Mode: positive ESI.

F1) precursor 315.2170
{"Mz": [269.175, 195.174, 111.044, 251.164, 95.086, 223.170, 81.070, 83.049, 93.070, 107.085, 67.054, 121.101, 109.101, 69.070], "I": [100, 54, 51, 49, 30, 25, 21, 20, 17, 16, 15, 15, 13, 13], "ann": ["C15H25O4+ (C2H6O lost)", "C13H23O+ (C4H8O4 lost)", "C6H7O2+", "C15H23O3+ (C2H8O2 lost)", "C7H11+", "C14H23O2+ (C3H8O3 lost)", "C6H9+", "C5H7O+", "C7H9+", "C8H11+", "C5H7+", "C9H13+ (C8H18O5 lost)", "C8H13+", "C5H9+"]}
Which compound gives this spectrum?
Likely formula C17H30O5 ([M+H]+, ion C17H31O5+). tR 5.2 min.

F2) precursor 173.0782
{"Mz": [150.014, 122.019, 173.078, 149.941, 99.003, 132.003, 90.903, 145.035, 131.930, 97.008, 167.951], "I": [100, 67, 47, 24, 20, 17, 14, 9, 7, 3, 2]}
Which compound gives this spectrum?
Best ion formula, uncertain: C6H14NaO4+. The call may need more than this one scan. Some main peaks are unassigned, so the spectrum may be mixed. tR 5.2 min.

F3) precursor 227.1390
{"Mz": [227.139, 86.096, 86.060, 69.070, 114.055, 95.086, 114.091, 68.050, 177.164, 83.085, 121.101, 97.101, 55.055, 57.070], "I": [100, 72, 39, 16, 15, 12, 11, 9, 8, 8, 8, 8, 7, 7], "ann": ["precursor", "C5H12N+ (C6H7NO3 lost)", "C4H8NO+ (C7H11NO2 lost)", "C5H9+ (C6H10N2O3 lost)", "C5H8NO2+ (C6H11NO lost)", "C7H11+ (C4H8N2O3 lost)", "C6H12NO+ (C5H7NO2 lost)", "C4H6N+ (C7H13NO3 lost)", "", "C6H11+ (C5H8N2O3 lost)", "C9H13+ (C2H6N2O3 lost)", "C7H13+ (C4H6N2O3 lost)", "C4H7+ (C7H12N2O3 lost)", "C4H9+ (C7H10N2O3 lost)"]}
Best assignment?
[M+H]+ of C11H18N2O3; a weak lead is cyclo(L-Leu-L-4-Hyp), CC(C)CC1NC(=O)C2CC(O)CN2C1=O or something close to it. Likely class: Carboxylic acids and derivatives. tR 5.3 min.
Candidates for C11H18N2O3 [M+H]+, with the chance of each: 11% cyclo(L-Leu-L-4-Hyp), CC(C)CC1NC(=O)C2CC(O)CN2C1=O; 6% CC(C)CC1NC(=O)C2C(O)CCN2C1=O; 5% CCC(C)C1NC(=O)C2CC(O)CN2C1=O; 5% CCC(C)C1NC(=O)C2C(O)CCN2C1=O; 73% other

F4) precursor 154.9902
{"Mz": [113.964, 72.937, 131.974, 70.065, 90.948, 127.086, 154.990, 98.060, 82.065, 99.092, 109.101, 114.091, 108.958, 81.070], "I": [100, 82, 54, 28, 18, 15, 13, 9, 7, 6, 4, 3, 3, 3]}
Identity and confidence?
Probably not a sample metabolite as such: iron adduct ion, FeC4H7N2O+. tR 5.3 min.

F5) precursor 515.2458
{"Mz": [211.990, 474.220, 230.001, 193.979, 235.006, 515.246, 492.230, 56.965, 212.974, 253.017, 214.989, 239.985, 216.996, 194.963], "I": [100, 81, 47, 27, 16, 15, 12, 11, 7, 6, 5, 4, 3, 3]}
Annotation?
Candidate ion formulas, none certain: C32H36ClN2O2+ (81% of fragment height). tR 5.3 min.

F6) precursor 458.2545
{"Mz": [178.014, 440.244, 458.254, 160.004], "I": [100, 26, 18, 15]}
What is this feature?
Neutral losses: H2O to 440.244. Candidate ion formulas, none certain: C21H41NNaO6S+ (100% of fragment height). tR 5.3 min.

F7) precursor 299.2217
{"Mz": [249.185, 267.195, 203.180, 221.190, 231.174, 81.070, 95.086, 109.101, 69.070, 133.101, 147.117, 119.086, 151.112, 83.085], "I": [100, 27, 18, 17, 14, 14, 13, 12, 12, 12, 11, 8, 8, 8], "ann": ["C16H25O2+ (CH6O2 lost)", "C16H27O3+ (CH4O lost)", "C15H23+ (C2H8O4 lost)", "C15H25O+ (C2H6O3 lost)", "C16H23O+ (CH8O3 lost)", "C6H9+", "C7H11+", "C8H13+ (C9H18O4 lost)", "C5H9+", "C10H13+ (C7H18O4 lost)", "C11H15+ (C6H16O4 lost)", "C9H11+ (C8H20O4 lost)", "C10H15O+ (C7H16O3 lost)", "C6H11+"]}
Best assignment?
A weak lead: FA 16:2;O2 methyl ester, C17H30O4, [M+H]+. tR 5.4 min.

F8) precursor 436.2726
{"Mz": [156.033, 138.022, 56.050, 418.262, 58.065, 436.273, 95.086, 81.070, 109.101, 83.085, 69.070, 67.054], "I": [100, 52, 10, 8, 8, 6, 3, 3, 3, 2, 2, 2], "ann": ["C3H10NO4S+", "C3H8NO3S+", "C3H6N+", "C21H40NO5S+ (H2O lost)", "C3H8N+", "precursor", "", "", "", "", "", ""]}
Best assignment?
Best ion formula, uncertain: C21H42NO6S+. tR 5.4 min.

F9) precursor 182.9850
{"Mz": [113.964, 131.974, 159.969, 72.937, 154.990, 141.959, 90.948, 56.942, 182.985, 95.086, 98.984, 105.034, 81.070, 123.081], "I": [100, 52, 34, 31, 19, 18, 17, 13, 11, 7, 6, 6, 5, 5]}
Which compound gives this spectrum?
Likely inorganic or metal-containing ion. A better scan would help confirm this. tR 5.5 min.

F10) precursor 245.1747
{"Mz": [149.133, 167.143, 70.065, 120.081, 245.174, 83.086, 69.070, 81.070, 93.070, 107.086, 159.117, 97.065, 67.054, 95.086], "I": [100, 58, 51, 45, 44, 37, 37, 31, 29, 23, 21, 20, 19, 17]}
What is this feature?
By mass alone: 167.143 C11H19O+, 120.081 C8H10N+, 97.065 C6H9O+, 95.086 C7H11+, 83.086 C6H11+, 81.070 C6H9+, 70.065 C4H8N+, 69.070 C5H9+, 67.054 C5H7+. Possible markers: 120.081 (phenylalanine immonium), 70.065 (proline immonium). tR 5.5 min.

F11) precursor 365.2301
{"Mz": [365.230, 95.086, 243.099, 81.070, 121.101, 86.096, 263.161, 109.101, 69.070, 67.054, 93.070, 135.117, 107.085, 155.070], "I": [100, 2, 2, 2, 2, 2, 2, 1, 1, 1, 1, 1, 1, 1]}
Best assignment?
By mass alone: 135.117 C10H15+, 121.101 C9H13+, 109.101 C8H13+, 107.085 C8H11+, 95.086 C7H11+, 93.070 C7H9+, 86.096 C5H12N+, 81.070 C6H9+, 69.070 C5H9+, 67.054 C5H7+. Possible markers: 86.096 (leucine or isoleucine immonium). tR 5.5 min.

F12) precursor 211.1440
{"Mz": [211.144, 70.065, 86.096, 176.088, 56.965, 98.060, 167.083, 95.086, 183.150, 69.070, 81.070, 57.070, 109.101, 114.091], "I": [100, 52, 33, 18, 16, 16, 14, 12, 10, 9, 9, 9, 8, 6], "ann": ["precursor", "C4H8N+ (C7H11NO2 lost)", "C5H12N+ (C6H7NO2 lost)", "", "", "C5H8NO+ (C6H11NO lost)", "", "C7H11+ (C4H8N2O2 lost)", "C10H19N2O+ (CO lost)", "C5H9+ (C6H10N2O2 lost)", "C6H9+ (C5H10N2O2 lost)", "C4H9+ (C7H10N2O2 lost)", "C8H13+ (C3H6N2O2 lost)", "C6H12NO+ (C5H7NO lost)"]}
Annotation?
[M+H]+ of C11H18N2O2; a weak lead is Cyclo(proline-leucine), CC(C)CC1NC(=O)C2CCCN2C1=O or something close to it. Likely class: Carboxylic acids and derivatives. tR 5.5 min.
Candidates for C11H18N2O2 [M+H]+, with the chance of each: 69% Cyclo(proline-leucine), CC(C)CC1NC(=O)C2CCCN2C1=O; 31% other

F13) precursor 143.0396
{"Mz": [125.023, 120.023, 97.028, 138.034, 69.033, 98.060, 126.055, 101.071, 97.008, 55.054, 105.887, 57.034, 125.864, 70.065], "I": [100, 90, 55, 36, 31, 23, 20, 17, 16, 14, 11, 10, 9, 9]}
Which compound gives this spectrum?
By mass alone: 70.065 C4H8N+. tR 5.6 min.

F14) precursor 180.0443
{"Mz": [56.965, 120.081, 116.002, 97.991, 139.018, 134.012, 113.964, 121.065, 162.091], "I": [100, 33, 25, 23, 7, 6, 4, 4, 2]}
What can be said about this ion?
Probably not a sample metabolite as such: calcium adduct ion, CaC6H10N3O+. tR 5.6 min.

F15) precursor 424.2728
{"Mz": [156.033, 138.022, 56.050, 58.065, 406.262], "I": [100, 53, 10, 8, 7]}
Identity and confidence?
Candidate ion formulas, none certain: C20H42NO6S+ (100% of fragment height); C22H39N3O3P+ (100% of fragment height). If right, neutral C20H41NO6S, [M+H]+. Assuming C20H42NO6S+: peaks explained: 406.262 C20H40NO5S+, 156.033 C3H10NO4S+, 138.022 C3H8NO3S+, 58.065 C3H8N+, 56.050 C3H6N+. tR 5.7 min.

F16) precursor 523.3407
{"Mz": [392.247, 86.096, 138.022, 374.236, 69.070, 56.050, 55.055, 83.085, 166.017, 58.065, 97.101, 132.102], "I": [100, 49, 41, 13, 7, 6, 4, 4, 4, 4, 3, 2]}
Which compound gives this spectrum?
By mass alone: 86.096 C5H12N+, 69.070 C5H9+, 56.050 C3H6N+. Possible markers: 86.096 (leucine or isoleucine immonium). Candidate ion formulas, none certain: C25H51N2O7S+ (100% of fragment height). tR 5.7 min.

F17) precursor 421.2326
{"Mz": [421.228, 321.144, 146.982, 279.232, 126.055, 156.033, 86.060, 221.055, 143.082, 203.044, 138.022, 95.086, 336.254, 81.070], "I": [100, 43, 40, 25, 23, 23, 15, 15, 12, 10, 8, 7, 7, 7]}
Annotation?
By mass alone: 143.082 C6H11N2O2+, 95.086 C7H11+, 86.060 C4H8NO+, 81.070 C6H9+. tR 5.7 min.

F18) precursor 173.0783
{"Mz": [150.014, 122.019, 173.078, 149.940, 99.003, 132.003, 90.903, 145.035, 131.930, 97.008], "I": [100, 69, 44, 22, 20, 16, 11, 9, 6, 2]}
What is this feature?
Best ion formula, uncertain: C6H14NaO4+. The call may need more than this one scan. Some main peaks are unassigned, so the spectrum may be mixed. tR 5.7 min.

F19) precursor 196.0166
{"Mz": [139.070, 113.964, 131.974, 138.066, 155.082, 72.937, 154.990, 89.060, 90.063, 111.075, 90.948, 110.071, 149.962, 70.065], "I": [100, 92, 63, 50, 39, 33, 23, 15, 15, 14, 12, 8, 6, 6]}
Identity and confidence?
Probably not a sample metabolite as such: iron adduct ion, FeC6H10N3O+. tR 5.7 min.

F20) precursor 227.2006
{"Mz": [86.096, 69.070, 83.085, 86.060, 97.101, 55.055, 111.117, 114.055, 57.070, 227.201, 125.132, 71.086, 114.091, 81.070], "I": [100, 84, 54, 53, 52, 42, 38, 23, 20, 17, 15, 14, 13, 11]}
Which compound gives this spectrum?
By mass alone: 125.132 C9H17+, 111.117 C8H15+, 97.101 C7H13+, 83.085 C6H11+, 81.070 C6H9+, 71.086 C5H11+, 69.070 C5H9+, 57.070 C4H9+, 55.055 C4H7+. tR 5.7 min.

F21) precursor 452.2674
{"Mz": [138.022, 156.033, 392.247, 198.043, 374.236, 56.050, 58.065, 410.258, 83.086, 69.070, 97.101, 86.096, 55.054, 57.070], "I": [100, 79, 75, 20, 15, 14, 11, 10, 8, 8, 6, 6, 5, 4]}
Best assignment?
Neutral losses: C2H2O to 410.258, C2H4O2 to 392.247. Candidate ion formulas, none certain: C21H42NO7S+ (100% of fragment height). Assuming C21H42NO7S+: assigned ions: 410.258 C19H40NO6S+, 392.247 C19H38NO5S+, 374.236 C19H36NO4S+, 198.043 C5H12NO5S+, 156.033 C3H10NO4S+, 138.022 C3H8NO3S+, 97.101 C7H13+, 86.096 C5H12N+, 83.086 C6H11+, 69.070 C5H9+, 58.065 C3H8N+, 56.050 C3H6N+, 55.054 C4H7+. tR 5.8 min.

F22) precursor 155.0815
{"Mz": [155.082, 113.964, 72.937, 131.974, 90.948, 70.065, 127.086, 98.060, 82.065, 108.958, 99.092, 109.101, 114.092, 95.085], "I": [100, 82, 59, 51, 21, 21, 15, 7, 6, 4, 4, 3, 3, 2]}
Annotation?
Composition C7H11N2O2+; not identified further. Some main peaks are unassigned, so the spectrum may be mixed. tR 5.8 min.

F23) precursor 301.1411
{"Mz": [301.141, 95.086, 237.185, 109.101, 81.070, 67.054, 135.117, 57.070, 83.085, 93.070, 55.054, 107.085, 245.079, 69.070], "I": [100, 15, 13, 10, 9, 8, 7, 7, 6, 6, 6, 6, 6, 6], "ann": ["precursor", "C7H11+", "", "C8H13+ (C8H9NaO4 lost)", "C6H9+", "C5H7+", "C10H15+ (C6H7NaO4 lost)", "C4H9+", "C6H11+", "C7H9+", "C4H7+", "C8H11+ (C8H11NaO4 lost)", "C12H14NaO4+ (C4H8 lost)", "C5H9+"]}
Which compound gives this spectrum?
Likely formula C16H22O4 ([M+Na]+, ion C16H22NaO4+). tR 5.8 min.

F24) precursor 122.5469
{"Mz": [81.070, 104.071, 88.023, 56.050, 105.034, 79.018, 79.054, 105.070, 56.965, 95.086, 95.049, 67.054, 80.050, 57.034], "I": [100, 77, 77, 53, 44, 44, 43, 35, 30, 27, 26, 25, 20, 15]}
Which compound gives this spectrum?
Unassigned. tR 5.9 min.

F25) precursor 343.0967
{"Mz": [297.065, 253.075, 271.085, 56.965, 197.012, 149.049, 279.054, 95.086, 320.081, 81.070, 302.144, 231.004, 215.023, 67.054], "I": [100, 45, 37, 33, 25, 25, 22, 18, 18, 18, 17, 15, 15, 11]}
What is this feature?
Probably not a sample metabolite as such: calcium adduct ion, CaC16H19N2O4+. tR 5.9 min.

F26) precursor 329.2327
{"Mz": [283.191, 209.190, 111.044, 265.180, 95.086, 237.185, 81.070, 83.049, 121.101, 109.101, 67.054, 69.070, 93.070, 83.086], "I": [100, 54, 53, 50, 30, 27, 23, 18, 17, 16, 16, 15, 14, 14], "ann": ["C16H27O4+ (C2H6O lost)", "C14H25O+ (C4H8O4 lost)", "C6H7O2+", "C16H25O3+ (C2H8O2 lost)", "C7H11+", "C15H25O2+ (C3H8O3 lost)", "C6H9+", "C5H7O+", "C9H13+", "C8H13+", "C5H7+", "C5H9+", "C7H9+", "C6H11+"]}
What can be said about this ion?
Likely formula C18H32O5 ([M+H]+, ion C18H33O5+). tR 5.9 min.

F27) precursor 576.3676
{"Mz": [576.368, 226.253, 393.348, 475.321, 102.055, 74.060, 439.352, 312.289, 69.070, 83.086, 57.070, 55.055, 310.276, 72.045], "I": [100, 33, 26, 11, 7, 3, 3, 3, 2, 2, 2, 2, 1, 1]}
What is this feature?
By mass alone: 102.055 C4H8NO2+, 83.086 C6H11+, 74.060 C3H8NO+, 69.070 C5H9+, 57.070 C4H9+. tR 5.9 min.

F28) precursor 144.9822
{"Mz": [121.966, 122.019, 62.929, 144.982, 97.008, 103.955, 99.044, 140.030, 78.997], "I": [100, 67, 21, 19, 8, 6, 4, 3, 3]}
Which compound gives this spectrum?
Likely inorganic or metal-containing ion. A better scan would help confirm this. tR 5.9 min.

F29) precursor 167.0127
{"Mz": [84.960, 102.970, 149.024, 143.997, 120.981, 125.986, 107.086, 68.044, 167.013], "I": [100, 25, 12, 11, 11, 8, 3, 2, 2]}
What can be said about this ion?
Likely inorganic or metal-containing ion. A better scan would help confirm this. tR 6.0 min.

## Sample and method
Organism or sample type: Ruegeria arenilitoris
Acquired on: Q Exactive Plus
Preparation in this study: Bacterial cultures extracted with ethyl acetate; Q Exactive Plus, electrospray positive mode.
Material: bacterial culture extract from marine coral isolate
Extract: ethyl acetate
Method: Q Exactive Plus, positive ESI
Title: 18 Bacterial Strains 03092020
Repository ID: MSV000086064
